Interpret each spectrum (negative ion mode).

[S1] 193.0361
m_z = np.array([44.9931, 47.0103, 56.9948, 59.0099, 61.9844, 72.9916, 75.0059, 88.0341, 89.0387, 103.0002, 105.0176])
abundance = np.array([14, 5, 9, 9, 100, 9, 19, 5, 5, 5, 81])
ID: Fragments with one fitting formula: 72.9916 C2HO3-.

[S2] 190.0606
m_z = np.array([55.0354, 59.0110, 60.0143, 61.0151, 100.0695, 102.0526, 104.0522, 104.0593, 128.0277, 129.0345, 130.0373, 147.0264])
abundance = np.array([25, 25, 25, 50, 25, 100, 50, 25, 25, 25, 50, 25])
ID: Mass differences fit C2H4O2 to 130.0373, C3H2O3 to 104.0593.

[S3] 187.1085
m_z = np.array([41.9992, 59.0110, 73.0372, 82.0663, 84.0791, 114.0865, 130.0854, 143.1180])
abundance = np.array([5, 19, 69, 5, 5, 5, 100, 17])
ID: Mass differences fit CO2 to 143.1180. Fragments with one fitting formula: 143.1180 C7H15N2O-, 82.0663 C5H8N-.

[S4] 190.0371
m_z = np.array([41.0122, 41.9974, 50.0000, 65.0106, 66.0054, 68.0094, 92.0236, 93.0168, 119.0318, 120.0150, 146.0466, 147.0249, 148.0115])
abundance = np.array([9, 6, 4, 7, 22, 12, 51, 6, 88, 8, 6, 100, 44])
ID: Best ion formula, uncertain: C7H4N5O2-. The call may need more than this one scan. Some main peaks are unassigned, so the spectrum may be mixed.

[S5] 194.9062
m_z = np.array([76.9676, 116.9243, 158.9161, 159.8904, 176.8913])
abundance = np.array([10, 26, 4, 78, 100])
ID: Likely inorganic or metal-containing ion.

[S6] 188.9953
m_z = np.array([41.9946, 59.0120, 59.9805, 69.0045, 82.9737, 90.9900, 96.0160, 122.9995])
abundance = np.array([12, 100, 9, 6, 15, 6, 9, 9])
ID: Fragments with one fitting formula: 59.0120 C2H3O2-. Candidate ion formulas, none certain: C6H6O5P- 0.09.

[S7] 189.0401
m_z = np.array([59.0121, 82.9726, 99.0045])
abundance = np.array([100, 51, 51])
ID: Ion C7H9O6-, likely [M-H]- of C7H10O6; structure open. Some main peaks are unassigned, so the spectrum may be mixed.

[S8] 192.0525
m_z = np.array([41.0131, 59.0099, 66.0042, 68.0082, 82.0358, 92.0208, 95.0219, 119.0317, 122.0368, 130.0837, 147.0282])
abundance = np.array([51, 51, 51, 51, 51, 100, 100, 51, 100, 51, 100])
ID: Ion C7H6N5O2-, likely [M-H]- of C7H7N5O2; structure open. Some main peaks are unassigned, so the spectrum may be mixed.

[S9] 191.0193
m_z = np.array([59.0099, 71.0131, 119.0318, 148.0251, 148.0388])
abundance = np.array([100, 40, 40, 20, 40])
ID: Ion C6H7O7-, likely [M-H]- of C6H8O7; structure open. Some main peaks are unassigned, so the spectrum may be mixed.

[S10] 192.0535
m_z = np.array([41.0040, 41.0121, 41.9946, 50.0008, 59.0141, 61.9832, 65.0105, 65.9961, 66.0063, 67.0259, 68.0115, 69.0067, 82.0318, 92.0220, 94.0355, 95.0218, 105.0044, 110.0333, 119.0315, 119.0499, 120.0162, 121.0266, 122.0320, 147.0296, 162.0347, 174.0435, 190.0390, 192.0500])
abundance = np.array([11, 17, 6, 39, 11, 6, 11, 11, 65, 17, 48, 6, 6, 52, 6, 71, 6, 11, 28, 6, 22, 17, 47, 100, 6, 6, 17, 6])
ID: Ion C7H6N5O2-, likely [M-H]- of C7H7N5O2; structure open. Some main peaks are unassigned, so the spectrum may be mixed.

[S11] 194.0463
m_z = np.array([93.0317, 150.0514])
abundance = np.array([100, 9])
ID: Best ion formula, uncertain: C9H8NO4-. The call may need more than this one scan. Some main peaks are unassigned, so the spectrum may be mixed.

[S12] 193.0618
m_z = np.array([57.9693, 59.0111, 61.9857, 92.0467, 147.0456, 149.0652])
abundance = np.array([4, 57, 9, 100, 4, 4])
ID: Tentatively 4-Aminohippuric acid, Nc1ccc(C(=O)NCC(=O)O)cc1 (C9H10N2O3, [M-H]-).

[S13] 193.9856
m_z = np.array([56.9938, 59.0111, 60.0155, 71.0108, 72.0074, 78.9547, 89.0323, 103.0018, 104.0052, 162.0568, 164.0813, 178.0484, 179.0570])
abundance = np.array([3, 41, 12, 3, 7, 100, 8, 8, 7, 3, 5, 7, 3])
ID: Fragments with one fitting formula: 103.0018 C3H3O4-, 72.0074 C2H2NO2-.

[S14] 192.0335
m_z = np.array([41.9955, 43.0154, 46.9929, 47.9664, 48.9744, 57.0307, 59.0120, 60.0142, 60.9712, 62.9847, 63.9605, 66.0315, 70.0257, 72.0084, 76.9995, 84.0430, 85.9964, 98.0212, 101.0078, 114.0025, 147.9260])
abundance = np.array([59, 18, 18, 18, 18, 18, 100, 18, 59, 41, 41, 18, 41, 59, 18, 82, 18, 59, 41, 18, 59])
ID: Best ion formula, uncertain: C6H10NO4S-.

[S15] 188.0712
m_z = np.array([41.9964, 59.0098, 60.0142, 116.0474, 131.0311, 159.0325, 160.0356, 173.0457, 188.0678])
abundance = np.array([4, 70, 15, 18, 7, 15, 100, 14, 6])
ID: Ion formula C11H10NO2-; adduct and structure open. Some main peaks are unassigned, so the spectrum may be mixed.
